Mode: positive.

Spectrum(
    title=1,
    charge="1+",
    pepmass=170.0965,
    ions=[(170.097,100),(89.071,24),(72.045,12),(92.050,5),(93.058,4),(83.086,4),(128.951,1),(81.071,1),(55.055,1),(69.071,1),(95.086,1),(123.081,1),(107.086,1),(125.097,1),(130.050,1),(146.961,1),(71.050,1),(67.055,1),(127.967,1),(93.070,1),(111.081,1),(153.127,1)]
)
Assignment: Mass differences fit C6H6 to 92.050. Main product ions: 92.050 C6H6N+, 81.071 C6H9+. Composition C12H12N+; not identified further. tR 8.8 min.

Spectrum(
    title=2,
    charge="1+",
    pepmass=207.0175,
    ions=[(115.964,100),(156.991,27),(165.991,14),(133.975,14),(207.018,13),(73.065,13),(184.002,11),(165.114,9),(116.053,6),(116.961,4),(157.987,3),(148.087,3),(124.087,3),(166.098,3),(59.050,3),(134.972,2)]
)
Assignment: Reads as inorganic or metal-containing ion. A better scan would help confirm this. tR 8.9 min.

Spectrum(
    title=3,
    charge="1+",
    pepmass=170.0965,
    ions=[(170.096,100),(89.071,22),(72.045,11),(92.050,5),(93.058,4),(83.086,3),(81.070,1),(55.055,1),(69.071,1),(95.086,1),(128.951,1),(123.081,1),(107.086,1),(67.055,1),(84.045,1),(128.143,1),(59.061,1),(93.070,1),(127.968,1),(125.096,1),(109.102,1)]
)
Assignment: Mass differences fit C6H6 to 92.050. Peaks explained: 92.050 C6H6N+, 81.070 C6H9+, 55.055 C4H7+. Composition C12H12N+; not identified further. tR 8.9 min.

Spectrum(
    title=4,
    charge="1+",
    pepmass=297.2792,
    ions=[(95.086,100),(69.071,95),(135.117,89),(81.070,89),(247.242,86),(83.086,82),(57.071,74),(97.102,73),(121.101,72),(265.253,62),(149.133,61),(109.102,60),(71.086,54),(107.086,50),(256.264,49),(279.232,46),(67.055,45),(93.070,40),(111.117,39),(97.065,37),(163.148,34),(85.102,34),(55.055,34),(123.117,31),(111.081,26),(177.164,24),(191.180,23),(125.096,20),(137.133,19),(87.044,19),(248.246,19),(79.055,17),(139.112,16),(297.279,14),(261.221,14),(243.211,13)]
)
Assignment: Mass differences fit CH4O to 265.253. Fragment formulas: 135.117 C10H15+, 95.086 C7H11+, 81.070 C6H9+, 69.071 C5H9+. A weak lead: FA 18:1 methyl ester, C19H36O2, [M+H]+. tR 8.9 min.

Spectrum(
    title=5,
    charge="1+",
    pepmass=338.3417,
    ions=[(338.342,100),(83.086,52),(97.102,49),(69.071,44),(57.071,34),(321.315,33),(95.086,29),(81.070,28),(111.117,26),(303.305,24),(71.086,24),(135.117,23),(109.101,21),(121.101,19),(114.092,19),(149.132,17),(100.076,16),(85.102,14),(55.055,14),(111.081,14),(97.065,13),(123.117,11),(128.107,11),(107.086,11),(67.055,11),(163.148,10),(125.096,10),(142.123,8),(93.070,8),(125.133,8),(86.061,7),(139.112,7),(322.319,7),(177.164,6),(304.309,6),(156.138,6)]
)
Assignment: Mass differences fit NH3 to 321.315, H2O + NH3 to 303.305. C22H44NO+; most likely C22H43NO as [M+H]+. No structure assigned. Class: Fatty Acyls. tR 8.9 min.

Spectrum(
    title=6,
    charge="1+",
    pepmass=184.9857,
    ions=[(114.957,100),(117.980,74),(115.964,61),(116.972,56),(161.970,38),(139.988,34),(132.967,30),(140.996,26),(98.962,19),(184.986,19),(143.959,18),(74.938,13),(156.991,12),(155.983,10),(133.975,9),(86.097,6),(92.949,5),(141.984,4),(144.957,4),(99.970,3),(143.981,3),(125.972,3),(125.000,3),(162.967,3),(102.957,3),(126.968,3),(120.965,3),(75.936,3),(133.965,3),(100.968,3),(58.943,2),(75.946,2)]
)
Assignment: Reads as inorganic or metal-containing ion. tR 8.9 min.

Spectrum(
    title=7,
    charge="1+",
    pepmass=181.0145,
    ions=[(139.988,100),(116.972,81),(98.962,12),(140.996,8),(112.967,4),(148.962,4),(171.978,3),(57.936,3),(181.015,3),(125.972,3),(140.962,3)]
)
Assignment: Reads as inorganic or metal-containing ion. tR 9.0 min.

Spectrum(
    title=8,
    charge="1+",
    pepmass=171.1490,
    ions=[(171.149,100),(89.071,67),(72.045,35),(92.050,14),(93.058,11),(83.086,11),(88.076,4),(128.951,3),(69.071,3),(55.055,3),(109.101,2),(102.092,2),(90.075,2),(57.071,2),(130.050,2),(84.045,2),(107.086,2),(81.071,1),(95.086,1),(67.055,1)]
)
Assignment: Fragment formulas: 92.050 C6H6N+, 89.071 C3H9N2O+, 83.086 C6H11+, 72.045 C3H6NO+. Tentatively 3-Cyclohexyl-1,1-dimethylurea, CN(C)C(=O)NC1CCCCC1 (C9H18N2O, [M+H]+). tR 9.0 min.
Chance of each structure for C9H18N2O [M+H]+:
  3-Cyclohexyl-1,1-dimethylurea, CN(C)C(=O)NC1CCCCC1 0.53
  not listed 0.47

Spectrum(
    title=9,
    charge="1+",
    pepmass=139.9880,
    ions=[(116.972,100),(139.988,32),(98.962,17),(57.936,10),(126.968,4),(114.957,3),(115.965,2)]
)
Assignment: Probably not a sample metabolite as such: nickel adduct ion, NiC4H6N2+. tR 8.9 min.

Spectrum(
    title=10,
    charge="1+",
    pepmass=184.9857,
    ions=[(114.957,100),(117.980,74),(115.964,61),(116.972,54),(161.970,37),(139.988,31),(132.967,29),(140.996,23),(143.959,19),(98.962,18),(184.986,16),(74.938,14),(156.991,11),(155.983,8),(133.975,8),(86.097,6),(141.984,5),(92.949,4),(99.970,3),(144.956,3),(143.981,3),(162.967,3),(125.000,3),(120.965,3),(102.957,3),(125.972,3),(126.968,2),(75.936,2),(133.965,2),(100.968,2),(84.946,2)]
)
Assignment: Reads as inorganic or metal-containing ion. tR 8.8 min.

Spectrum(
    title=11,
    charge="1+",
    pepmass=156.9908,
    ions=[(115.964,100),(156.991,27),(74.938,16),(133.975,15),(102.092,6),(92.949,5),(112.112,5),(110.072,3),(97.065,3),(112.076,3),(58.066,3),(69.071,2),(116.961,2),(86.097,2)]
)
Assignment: Reads as inorganic or metal-containing ion. tR 8.9 min.

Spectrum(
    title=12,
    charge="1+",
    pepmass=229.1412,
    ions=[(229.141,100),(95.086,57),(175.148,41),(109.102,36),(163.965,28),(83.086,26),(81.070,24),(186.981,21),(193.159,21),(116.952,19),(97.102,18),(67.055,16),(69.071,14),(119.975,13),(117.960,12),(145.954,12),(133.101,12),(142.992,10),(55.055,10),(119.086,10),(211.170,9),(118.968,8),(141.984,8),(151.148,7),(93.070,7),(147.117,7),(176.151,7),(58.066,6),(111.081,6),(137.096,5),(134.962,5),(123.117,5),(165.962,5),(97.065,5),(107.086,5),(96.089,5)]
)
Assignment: Fragments with one fitting formula: 58.066 C3H8N+. Formula: undetermined. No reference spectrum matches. tR 8.9 min.

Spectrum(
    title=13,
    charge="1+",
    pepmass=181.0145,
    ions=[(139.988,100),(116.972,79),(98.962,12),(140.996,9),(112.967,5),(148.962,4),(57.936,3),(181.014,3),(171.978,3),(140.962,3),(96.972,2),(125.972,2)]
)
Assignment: Reads as inorganic or metal-containing ion. tR 8.9 min.

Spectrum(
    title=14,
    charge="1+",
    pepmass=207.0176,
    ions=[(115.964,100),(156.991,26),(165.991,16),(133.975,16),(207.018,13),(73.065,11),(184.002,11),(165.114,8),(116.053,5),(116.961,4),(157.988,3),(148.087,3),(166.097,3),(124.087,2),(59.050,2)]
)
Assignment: Reads as inorganic or metal-containing ion. A better scan would help confirm this. tR 8.8 min.

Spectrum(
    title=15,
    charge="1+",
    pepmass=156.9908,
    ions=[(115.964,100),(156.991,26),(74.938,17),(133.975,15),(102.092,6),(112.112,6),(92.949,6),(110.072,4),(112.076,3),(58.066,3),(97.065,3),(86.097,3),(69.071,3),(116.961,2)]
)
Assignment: Reads as inorganic or metal-containing ion. tR 9.0 min.

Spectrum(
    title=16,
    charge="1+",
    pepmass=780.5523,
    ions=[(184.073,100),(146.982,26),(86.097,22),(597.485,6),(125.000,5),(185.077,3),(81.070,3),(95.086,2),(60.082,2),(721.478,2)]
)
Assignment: Probably PC 36:5, C44H78NO8P, as [M+H]+. tR 9.0 min.

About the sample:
Acquired on: Q Exactive
Preparation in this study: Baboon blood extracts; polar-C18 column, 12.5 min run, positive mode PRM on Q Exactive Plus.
Run type: standard
Method: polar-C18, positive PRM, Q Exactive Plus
Dataset: Massive UTEP BB Pos PRM 04192019
